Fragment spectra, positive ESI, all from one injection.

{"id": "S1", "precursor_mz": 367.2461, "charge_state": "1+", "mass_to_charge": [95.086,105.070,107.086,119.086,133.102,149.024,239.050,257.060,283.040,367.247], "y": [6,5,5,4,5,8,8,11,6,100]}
Fragments with one fitting formula: 133.102 C10H13+, 119.086 C9H11+, 107.086 C8H11+, 105.070 C8H9+, 95.086 C7H11+. tR 10.1 min.

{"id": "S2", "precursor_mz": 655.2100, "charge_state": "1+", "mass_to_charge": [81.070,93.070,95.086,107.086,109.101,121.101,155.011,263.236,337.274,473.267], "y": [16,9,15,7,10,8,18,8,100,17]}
Fragments with one fitting formula: 121.101 C9H13+, 109.101 C8H13+, 107.086 C8H11+, 95.086 C7H11+, 93.070 C7H9+, 81.070 C6H9+. tR 10.0 min.

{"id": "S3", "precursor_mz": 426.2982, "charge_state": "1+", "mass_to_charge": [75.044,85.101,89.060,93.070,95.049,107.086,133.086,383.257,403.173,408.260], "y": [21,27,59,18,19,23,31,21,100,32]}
Fragments with one fitting formula: 133.086 C6H13O3+, 107.086 C8H11+, 95.049 C6H7O+, 93.070 C7H9+, 89.060 C4H9O2+, 85.101 C6H13+, 75.044 C3H7O2+. tR 10.0 min.

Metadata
Study organism: Pseudonitzschia
Instrument: Q-Exactive
Setting: coastal seawater site
Material: coastal seawater dissolved organic matter
Extract: unfiltered
Data set: Pseudonitzschia Metabolomes
Repository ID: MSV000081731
